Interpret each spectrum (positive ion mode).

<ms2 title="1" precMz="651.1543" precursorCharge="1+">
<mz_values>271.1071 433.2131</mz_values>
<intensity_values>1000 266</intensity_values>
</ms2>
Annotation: Tentative composition C29H31O17+. This scan alone may not settle the call. Much of the strong signal is not assigned to this ion. Retention 46.7 min. Collision energy 35.

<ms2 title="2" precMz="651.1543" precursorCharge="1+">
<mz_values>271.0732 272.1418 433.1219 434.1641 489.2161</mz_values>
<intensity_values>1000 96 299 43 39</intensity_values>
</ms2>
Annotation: Tentative composition C29H31O17+. This scan alone may not settle the call. Retention 46.7 min. Collision energy 35.

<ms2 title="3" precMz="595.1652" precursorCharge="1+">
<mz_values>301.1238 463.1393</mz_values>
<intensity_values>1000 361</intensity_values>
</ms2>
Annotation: The ion is C27H31O15+. This scan alone may not settle the call. Retention 46.7 min. Collision energy 35.

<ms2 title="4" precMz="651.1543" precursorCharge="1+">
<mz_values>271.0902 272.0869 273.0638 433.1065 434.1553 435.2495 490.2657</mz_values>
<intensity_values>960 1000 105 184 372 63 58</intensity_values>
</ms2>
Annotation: Tentative composition C29H31O17+. This scan alone may not settle the call. Retention 46.8 min. Collision energy 35.

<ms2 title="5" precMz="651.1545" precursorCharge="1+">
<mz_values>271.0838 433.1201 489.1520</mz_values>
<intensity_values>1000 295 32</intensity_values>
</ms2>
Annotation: Tentative composition C29H31O17+. This scan alone may not settle the call. Retention 46.8 min. Collision energy 35.

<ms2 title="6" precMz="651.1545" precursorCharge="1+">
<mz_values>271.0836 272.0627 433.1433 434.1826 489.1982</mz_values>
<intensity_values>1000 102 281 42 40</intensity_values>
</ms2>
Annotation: Tentative composition C29H31O17+. This scan alone may not settle the call. Retention 46.8 min. Collision energy 35.

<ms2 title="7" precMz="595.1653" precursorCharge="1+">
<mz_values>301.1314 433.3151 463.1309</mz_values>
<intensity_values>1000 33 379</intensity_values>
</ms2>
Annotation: The ion is C27H31O15+. This scan alone may not settle the call. Much of the strong signal is not assigned to this ion. Retention 46.8 min. Collision energy 35.

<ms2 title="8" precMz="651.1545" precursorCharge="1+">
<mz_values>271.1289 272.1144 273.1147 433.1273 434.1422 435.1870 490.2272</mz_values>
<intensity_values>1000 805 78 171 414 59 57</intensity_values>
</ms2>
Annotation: Tentative composition C29H31O17+. This scan alone may not settle the call. Much of the strong signal is not assigned to this ion. Retention 46.8 min. Collision energy 35.

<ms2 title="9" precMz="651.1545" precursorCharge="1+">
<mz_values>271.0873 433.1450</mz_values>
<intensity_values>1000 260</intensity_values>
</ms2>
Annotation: Tentative composition C29H31O17+. This scan alone may not settle the call. Much of the strong signal is not assigned to this ion. Retention 46.8 min. Collision energy 35.

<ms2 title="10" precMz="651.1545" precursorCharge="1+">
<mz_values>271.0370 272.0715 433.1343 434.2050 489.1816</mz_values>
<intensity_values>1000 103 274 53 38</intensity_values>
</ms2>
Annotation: Tentative composition C29H31O17+. This scan alone may not settle the call. Retention 46.8 min. Collision energy 35.

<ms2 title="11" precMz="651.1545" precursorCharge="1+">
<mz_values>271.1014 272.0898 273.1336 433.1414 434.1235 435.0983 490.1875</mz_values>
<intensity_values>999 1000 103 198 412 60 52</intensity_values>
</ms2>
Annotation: Tentative composition C29H31O17+. This scan alone may not settle the call. (p = 0.79). Retention 46.8 min. Collision energy 35.
Candidates, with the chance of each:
  O=C(O)CC(=O)OCC1OC(Oc2cc3c(O)cc(O)cc3[o+]c2-c2ccc(O)cc2)C(OC2OCC(O)C(O)C2O)C(O)C1O as [M]+, p=11%
  Malonylapiin, O=C(O)CC(=O)OCC1OC(Oc2cc(O)c3c(=O)cc(-c4ccc(O)cc4)oc3c2)C(OC2OCC(O)(CO)C2O)C(O)C1O as [M+H]+, p=4%
  not listed, p=85%

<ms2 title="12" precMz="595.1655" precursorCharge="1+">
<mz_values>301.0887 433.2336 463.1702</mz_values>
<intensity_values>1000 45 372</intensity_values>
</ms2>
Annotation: The ion is C27H31O15+. This scan alone may not settle the call. Retention 46.8 min. Collision energy 35.

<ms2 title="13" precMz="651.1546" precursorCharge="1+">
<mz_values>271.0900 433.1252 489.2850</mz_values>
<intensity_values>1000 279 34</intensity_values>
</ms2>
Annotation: Tentative composition C29H31O17+. This scan alone may not settle the call. Much of the strong signal is not assigned to this ion. Retention 46.8 min. Collision energy 35.

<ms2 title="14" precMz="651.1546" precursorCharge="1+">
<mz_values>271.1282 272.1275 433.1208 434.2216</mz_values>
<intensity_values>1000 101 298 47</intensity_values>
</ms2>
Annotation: Tentative composition C29H31O17+. This scan alone may not settle the call. Much of the strong signal is not assigned to this ion. Retention 46.8 min. Collision energy 35.

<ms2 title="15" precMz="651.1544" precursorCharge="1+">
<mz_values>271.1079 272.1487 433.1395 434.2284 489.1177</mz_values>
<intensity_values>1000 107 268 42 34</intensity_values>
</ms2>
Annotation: Tentative formulas, best first: C23H32N4O16P+ 0.15. Retention 46.8 min. Collision energy 35.

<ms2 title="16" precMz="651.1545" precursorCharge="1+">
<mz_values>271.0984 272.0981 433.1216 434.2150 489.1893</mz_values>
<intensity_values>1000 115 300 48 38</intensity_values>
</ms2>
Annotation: Tentative formulas, best first: C23H32N4O16P+ 0.11. Retention 46.9 min. Collision energy 35.

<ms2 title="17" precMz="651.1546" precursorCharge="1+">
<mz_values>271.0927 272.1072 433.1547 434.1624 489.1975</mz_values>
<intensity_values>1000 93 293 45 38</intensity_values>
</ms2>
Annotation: Tentative formulas, best first: C23H32N4O16P+ 0.11. Retention 47.0 min. Collision energy 35.

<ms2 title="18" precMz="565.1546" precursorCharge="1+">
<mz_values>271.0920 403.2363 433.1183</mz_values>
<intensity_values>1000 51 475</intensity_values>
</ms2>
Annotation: Tentative composition C26H29O14+. This scan alone may not settle the call. Much of the strong signal is not assigned to this ion. Retention 47.0 min. Collision energy 35.

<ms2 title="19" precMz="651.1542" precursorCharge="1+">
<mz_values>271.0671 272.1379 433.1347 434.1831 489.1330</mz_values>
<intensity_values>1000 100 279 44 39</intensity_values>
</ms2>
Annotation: Tentative formulas, best first: C23H32N4O16P+ 0.22. Retention 47.1 min. Collision energy 35.

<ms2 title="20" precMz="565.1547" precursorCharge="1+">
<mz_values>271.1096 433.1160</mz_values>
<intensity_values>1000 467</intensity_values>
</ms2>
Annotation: Tentative composition C26H29O14+. This scan alone may not settle the call. Retention 47.1 min. Collision energy 35.

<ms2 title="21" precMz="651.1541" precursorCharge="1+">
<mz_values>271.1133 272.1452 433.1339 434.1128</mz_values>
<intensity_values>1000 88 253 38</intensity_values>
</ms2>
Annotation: Tentative formulas, best first: C23H32N4O16P+ 0.21. Retention 47.1 min. Collision energy 35.

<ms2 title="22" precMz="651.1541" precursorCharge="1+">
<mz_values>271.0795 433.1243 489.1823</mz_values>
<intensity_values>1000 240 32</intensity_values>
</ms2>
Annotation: Tentative composition C29H31O17+. This scan alone may not settle the call. Retention 47.1 min. Collision energy 35.

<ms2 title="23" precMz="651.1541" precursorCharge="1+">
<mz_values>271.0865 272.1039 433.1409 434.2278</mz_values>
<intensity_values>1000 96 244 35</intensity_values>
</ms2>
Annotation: Tentative composition C29H31O17+. This scan alone may not settle the call. Much of the strong signal is not assigned to this ion. Retention 47.2 min. Collision energy 35.

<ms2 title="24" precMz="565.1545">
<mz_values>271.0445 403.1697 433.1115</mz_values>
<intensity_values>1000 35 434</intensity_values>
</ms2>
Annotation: Losses from the precursor: C5H8O4 to 433.1115. Tentative composition C26H29O14+. (p = 0.66). Retention 47.2 min. Collision energy 35.

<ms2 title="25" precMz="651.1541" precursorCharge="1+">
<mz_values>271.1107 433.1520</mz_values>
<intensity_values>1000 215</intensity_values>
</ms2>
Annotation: Tentative composition C29H31O17+. This scan alone may not settle the call. (p = 0.70). Retention 47.2 min. Collision energy 35.

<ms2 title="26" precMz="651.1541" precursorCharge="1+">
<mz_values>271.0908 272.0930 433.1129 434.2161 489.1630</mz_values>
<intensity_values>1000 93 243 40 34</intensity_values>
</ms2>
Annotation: Tentative composition C29H31O17+. This scan alone may not settle the call. Much of the strong signal is not assigned to this ion. Retention 47.2 min. Collision energy 35.

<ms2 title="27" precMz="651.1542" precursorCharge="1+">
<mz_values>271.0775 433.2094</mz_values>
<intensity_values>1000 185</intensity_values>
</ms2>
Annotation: Tentative composition C29H31O17+. This scan alone may not settle the call. Retention 47.2 min. Collision energy 35.

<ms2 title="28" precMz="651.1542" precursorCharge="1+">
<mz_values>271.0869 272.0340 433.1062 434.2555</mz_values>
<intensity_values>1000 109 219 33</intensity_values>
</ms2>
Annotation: Tentative composition C29H31O17+. This scan alone may not settle the call. Much of the strong signal is not assigned to this ion. Retention 47.2 min. Collision energy 35.

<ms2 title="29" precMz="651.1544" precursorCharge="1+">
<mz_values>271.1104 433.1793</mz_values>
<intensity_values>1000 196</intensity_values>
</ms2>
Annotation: Tentative composition C29H31O17+. This scan alone may not settle the call. Retention 47.2 min. Collision energy 35.

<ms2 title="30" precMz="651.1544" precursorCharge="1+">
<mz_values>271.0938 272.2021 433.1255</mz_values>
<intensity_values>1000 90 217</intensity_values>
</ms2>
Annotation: Tentative composition C29H31O17+. This scan alone may not settle the call. Retention 47.2 min. Collision energy 35.

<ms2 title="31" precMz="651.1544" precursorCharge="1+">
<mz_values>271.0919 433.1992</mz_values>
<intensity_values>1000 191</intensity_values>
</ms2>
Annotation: Tentative composition C29H31O17+. This scan alone may not settle the call. Much of the strong signal is not assigned to this ion. Retention 47.2 min. Collision energy 35.

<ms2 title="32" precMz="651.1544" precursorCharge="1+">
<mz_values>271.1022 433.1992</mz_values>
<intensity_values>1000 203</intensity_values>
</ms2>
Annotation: Tentative composition C29H31O17+. This scan alone may not settle the call. (p = 0.70). Retention 47.3 min. Collision energy 35.

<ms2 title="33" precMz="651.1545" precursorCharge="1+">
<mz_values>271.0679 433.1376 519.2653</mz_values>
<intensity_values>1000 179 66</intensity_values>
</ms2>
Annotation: Tentative composition C29H31O17+. This scan alone may not settle the call. Retention 47.3 min. Collision energy 35.

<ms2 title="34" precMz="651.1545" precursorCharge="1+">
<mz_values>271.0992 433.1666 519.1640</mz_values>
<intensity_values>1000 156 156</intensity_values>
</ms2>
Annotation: Tentative composition C29H31O17+. This scan alone may not settle the call. Much of the strong signal is not assigned to this ion. Retention 47.3 min. Collision energy 35.

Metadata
Listed for the study as a whole: Petroselinum crispum, blank sample
Mass spectrometer: LTQ-FT (Thermo Fisher Scientific)
Sample metadata: treatment: cultivation shelf grown, 34S labeled; cultivar: Paramount; organism: Petroselinum crispum; tissue: root
Title: LC-MS analysis of parsley
